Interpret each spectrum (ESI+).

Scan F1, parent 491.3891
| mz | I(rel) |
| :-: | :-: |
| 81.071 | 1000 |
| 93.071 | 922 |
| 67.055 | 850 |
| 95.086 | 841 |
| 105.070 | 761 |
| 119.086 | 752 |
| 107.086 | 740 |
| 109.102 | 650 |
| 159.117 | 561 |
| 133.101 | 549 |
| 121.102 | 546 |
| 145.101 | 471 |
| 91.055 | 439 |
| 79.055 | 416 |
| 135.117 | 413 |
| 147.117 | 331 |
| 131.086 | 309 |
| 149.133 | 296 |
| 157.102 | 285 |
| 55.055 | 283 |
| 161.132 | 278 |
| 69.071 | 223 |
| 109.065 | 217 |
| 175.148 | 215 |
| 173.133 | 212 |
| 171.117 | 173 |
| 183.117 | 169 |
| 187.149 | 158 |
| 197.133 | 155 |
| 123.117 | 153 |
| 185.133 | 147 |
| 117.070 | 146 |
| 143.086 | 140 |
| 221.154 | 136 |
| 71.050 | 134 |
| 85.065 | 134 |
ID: Small ions: 173.133 C13H17+, 171.117 C13H15+, 159.117 C12H15+, 157.102 C12H13+, 149.133 C11H17+, 147.117 C11H15+, 145.101 C11H13+, 143.086 C11H11+, 135.117 C10H15+, 133.101 C10H13+, 131.086 C10H11+, 123.117 C9H15+, 121.102 C9H13+, 119.086 C9H11+, 117.070 C9H9+, 109.102 C8H13+, 109.065 C7H9O+, 107.086 C8H11+, 105.070 C8H9+, 95.086 C7H11+, 93.071 C7H9+, 91.055 C7H7+, 85.065 C5H9O+, 71.050 C4H7O+. Possible markers: 91.055 (benzyl or tropylium). No confident formula. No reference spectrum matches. CE 27.5.

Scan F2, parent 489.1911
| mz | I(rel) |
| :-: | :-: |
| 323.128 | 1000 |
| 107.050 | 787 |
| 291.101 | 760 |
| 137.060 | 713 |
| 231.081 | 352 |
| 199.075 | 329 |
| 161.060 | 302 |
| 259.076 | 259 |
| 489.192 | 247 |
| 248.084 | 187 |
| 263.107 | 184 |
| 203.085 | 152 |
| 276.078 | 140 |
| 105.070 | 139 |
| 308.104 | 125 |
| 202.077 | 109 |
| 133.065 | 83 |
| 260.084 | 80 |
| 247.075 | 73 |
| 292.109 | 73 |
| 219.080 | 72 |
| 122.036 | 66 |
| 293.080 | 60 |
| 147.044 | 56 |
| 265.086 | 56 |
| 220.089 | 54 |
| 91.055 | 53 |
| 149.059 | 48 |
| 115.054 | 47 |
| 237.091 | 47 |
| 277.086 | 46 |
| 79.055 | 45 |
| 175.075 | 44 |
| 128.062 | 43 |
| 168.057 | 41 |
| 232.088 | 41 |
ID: C29H29O7+; most likely C29H28O7 as [M+H]+. No structure assigned. (p = 0.70). CE 27.5.
Assigned peaks: 489.192: C29H29O7+ (precursor) | 323.128: C20H19O4+ | 291.101: C19H15O3+ | 277.086: C18H13O3+ | 276.078: C18H12O3+• | 265.086: C17H13O3+ | 263.107: C18H15O2+ | 259.076: C18H11O2+ | 248.084: C17H12O2+• | 247.075: C17H11O2+ | 237.091: C16H13O2+ | 231.081: C17H11O+ | 203.085: C16H11+ | 202.077: C16H10+• | 199.075: C13H11O2+ | 175.075: C11H11O2+ | 161.060: C10H9O2+ | 149.059: C9H9O2+ | 147.044: C9H7O2+ | 137.060: C8H9O2+ | 133.065: C9H9O+ | 115.054: C9H7+ | 107.050: C7H7O+ | 105.070: C8H9+ | 91.055: C7H7+ | 79.055: C6H7+

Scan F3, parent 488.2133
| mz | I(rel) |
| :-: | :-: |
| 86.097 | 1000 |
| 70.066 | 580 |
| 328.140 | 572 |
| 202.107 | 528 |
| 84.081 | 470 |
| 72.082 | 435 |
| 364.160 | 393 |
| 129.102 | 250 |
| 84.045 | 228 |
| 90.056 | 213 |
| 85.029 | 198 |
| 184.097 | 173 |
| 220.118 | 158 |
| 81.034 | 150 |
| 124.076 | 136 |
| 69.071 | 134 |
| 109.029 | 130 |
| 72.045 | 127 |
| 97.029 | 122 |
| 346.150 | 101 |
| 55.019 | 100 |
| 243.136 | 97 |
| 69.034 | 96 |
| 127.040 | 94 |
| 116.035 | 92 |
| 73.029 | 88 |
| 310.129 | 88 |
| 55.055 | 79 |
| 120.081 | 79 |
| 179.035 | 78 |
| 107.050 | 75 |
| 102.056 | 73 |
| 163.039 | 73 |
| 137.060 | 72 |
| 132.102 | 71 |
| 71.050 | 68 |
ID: Best ion formula, uncertain: C22H34NO11+. (p = 0.57). CE 27.5.
Assigned peaks: 364.160: C15H26NO9+ | 346.150: C15H24NO8+ | 328.140: C15H22NO7+ | 310.129: C15H20NO6+ | 220.118: C9H18NO5+ | 202.107: C9H16NO4+ | 184.097: C9H14NO3+ | 179.035: C9H7O4+ | 163.039: C9H7O3+ | 137.060: C8H9O2+ | 132.102: C6H14NO2+ | 127.040: C6H7O3+ | 124.076: C7H10NO+ | 120.081: C8H10N+ | 116.035: C4H6NO3+ | 109.029: C6H5O2+ | 107.050: C7H7O+ | 102.056: C4H8NO2+ | 97.029: C5H5O2+ | 90.056: C3H8NO2+ | 86.097: C5H12N+ | 85.029: C4H5O2+ | 84.081: C5H10N+ | 84.045: C4H6NO+ | 81.034: C5H5O+ | 73.029: C3H5O2+ | 72.082: C4H10N+ | 72.045: C3H6NO+ | 71.050: C4H7O+ | 70.066: C4H8N+ | 69.071: C5H9+ | 69.034: C4H5O+ | 55.055: C4H7+ | 55.019: C3H3O+

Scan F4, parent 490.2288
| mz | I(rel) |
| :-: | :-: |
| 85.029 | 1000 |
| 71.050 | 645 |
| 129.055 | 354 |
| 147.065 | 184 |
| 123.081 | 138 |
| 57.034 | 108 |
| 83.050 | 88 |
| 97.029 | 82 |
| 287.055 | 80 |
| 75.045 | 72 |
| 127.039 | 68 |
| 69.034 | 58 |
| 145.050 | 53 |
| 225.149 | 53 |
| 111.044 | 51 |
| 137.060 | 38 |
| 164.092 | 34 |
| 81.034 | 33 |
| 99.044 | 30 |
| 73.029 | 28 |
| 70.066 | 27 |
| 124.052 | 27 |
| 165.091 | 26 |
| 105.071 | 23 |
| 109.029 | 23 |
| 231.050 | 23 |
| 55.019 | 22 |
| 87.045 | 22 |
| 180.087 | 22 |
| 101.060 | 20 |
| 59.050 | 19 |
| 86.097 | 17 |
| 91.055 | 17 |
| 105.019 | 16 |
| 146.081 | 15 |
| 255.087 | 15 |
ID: [M+NH4]+ of C22H32O11; a weak lead is Eugenol rutinoside, C=CCc1ccc(OC2OC(COC3OC(C)C(O)C(O)C3O)C(O)C(O)C2O)c(OC)c1 or something close to it. (p = 0.52). CE 27.5.
Candidates for C22H32O11 [M+NH4]+, with the chance of each: 0.35 Eugenol rutinoside, C=CCc1ccc(OC2OC(COC3OC(C)C(O)C(O)C3O)C(O)C(O)C2O)c(OC)c1 | 0.65 not listed
Assigned peaks: 225.149: C13H21O3+ | 147.065: C6H11O4+ | 145.050: C6H9O4+ | 129.055: C6H9O3+ | 127.039: C6H7O3+ | 123.081: C8H11O+ | 111.044: C6H7O2+ | 97.029: C5H5O2+ | 85.029: C4H5O2+ | 83.050: C5H7O+ | 75.045: C3H7O2+ | 71.050: C4H7O+ | 69.034: C4H5O+ | 57.034: C3H5O+

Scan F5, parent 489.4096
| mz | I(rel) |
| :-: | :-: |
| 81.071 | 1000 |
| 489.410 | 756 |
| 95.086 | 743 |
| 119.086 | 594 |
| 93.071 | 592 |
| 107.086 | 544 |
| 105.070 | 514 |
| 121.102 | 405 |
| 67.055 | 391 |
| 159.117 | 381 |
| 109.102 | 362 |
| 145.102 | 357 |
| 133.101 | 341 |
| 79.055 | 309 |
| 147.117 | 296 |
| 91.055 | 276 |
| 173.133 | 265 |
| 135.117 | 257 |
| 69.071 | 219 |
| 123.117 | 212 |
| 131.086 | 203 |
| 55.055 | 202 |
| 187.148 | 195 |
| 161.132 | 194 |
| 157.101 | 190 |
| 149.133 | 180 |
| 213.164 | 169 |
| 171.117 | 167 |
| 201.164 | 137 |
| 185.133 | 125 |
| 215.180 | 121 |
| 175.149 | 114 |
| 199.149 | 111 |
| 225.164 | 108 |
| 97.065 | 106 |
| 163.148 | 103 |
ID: Small ions: 173.133 C13H17+, 171.117 C13H15+, 163.148 C12H19+, 161.132 C12H17+, 159.117 C12H15+, 157.101 C12H13+, 149.133 C11H17+, 147.117 C11H15+, 145.102 C11H13+, 135.117 C10H15+, 133.101 C10H13+, 131.086 C10H11+, 123.117 C9H15+, 121.102 C9H13+, 119.086 C9H11+, 109.102 C8H13+, 107.086 C8H11+, 105.070 C8H9+, 97.065 C6H9O+, 95.086 C7H11+, 93.071 C7H9+, 91.055 C7H7+. Possible markers: 91.055 (benzyl or tropylium). No confident formula. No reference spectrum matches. CE 27.5.

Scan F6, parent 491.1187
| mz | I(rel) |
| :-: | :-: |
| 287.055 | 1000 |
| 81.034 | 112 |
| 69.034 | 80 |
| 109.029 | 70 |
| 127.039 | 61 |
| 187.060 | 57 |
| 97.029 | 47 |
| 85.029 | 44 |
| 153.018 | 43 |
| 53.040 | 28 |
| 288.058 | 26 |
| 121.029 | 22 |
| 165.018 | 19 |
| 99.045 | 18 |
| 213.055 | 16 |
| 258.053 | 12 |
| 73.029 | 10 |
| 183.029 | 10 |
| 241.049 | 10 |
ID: [M+H]+ of C23H22O12; probably kaempferol-O-acetylhexoside, CC(=O)OCC1OC(Oc2c(-c3ccc(O)cc3)oc3cc(O)cc(O)c3c2=O)C(O)C(O)C1O or a near isomer. Class: Flavonoids. (p = 0.89). CE 27.5.
Candidates for C23H22O12 [M+H]+, with the chance of each: 0.20 kaempferol-O-acetylhexoside, CC(=O)OCC1OC(Oc2c(-c3ccc(O)cc3)oc3cc(O)cc(O)c3c2=O)C(O)C(O)C1O | 0.80 not listed
Assigned peaks: 287.055: C15H11O6+ | 187.060: C8H11O5+ | 153.018: C7H5O4+ | 127.039: C6H7O3+ | 109.029: C6H5O2+ | 97.029: C5H5O2+ | 85.029: C4H5O2+ | 81.034: C5H5O+ | 69.034: C4H5O+

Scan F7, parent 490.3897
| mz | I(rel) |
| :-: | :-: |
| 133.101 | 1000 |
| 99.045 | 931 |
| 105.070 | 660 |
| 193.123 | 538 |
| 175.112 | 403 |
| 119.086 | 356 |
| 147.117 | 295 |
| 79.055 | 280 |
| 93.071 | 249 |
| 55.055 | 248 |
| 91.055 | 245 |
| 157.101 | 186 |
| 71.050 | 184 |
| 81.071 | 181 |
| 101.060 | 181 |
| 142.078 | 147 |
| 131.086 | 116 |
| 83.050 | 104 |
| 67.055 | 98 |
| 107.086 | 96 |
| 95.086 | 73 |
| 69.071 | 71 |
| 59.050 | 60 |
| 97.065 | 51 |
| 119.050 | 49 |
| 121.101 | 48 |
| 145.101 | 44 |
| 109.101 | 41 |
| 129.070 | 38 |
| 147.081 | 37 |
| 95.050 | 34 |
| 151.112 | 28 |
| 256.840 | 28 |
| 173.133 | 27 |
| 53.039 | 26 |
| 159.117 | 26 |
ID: C30H52NO4+; most likely C30H48O4 as [M+NH4]+. No structure assigned. (p = 0.72). CE 27.5.
Assigned peaks: 193.123: C12H17O2+ | 175.112: C12H15O+ | 157.101: C12H13+ | 147.117: C11H15+ | 145.101: C11H13+ | 142.078: C11H10+• | 133.101: C10H13+ | 131.086: C10H11+ | 121.101: C9H13+ | 119.086: C9H11+ | 119.050: C8H7O+ | 109.101: C8H13+ | 107.086: C8H11+ | 105.070: C8H9+ | 101.060: C5H9O2+ | 99.045: C5H7O2+ | 97.065: C6H9O+ | 95.086: C7H11+ | 93.071: C7H9+ | 91.055: C7H7+ | 83.050: C5H7O+ | 81.071: C6H9+ | 79.055: C6H7+ | 71.050: C4H7O+ | 69.071: C5H9+ | 67.055: C5H7+ | 59.050: C3H7O+ | 55.055: C4H7+

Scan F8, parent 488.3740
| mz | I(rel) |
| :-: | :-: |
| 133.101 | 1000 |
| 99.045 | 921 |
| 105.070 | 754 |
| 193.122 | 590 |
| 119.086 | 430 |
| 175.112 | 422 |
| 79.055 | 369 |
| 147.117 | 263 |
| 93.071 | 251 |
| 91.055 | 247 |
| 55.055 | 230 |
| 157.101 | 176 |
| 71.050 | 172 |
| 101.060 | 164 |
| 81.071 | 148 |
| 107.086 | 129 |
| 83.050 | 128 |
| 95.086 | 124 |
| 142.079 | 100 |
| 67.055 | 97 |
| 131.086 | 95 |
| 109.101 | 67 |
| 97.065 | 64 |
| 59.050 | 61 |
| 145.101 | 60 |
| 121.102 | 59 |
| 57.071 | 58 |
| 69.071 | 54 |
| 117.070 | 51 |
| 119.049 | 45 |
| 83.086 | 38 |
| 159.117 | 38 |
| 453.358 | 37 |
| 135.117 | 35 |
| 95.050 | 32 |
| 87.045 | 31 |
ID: C30H50NO4+; most likely C30H46O4 as [M+NH4]+. No structure assigned. (p = 0.83). CE 27.5.
Assigned peaks: 193.122: C12H17O2+ | 175.112: C12H15O+ | 157.101: C12H13+ | 147.117: C11H15+ | 145.101: C11H13+ | 142.079: C11H10+• | 133.101: C10H13+ | 131.086: C10H11+ | 121.102: C9H13+ | 119.086: C9H11+ | 119.049: C8H7O+ | 117.070: C9H9+ | 109.101: C8H13+ | 107.086: C8H11+ | 105.070: C8H9+ | 101.060: C5H9O2+ | 99.045: C5H7O2+ | 97.065: C6H9O+ | 95.086: C7H11+ | 93.071: C7H9+ | 91.055: C7H7+ | 83.050: C5H7O+ | 81.071: C6H9+ | 79.055: C6H7+ | 71.050: C4H7O+ | 69.071: C5H9+ | 67.055: C5H7+ | 59.050: C3H7O+ | 57.071: C4H9+ | 55.055: C4H7+

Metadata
Organism listed for the study: Arundina graminifolia
MS platform: Q Exactive
Title: Reference metabolome of Arundina graminifolia, several tissues, redundant spectra removed
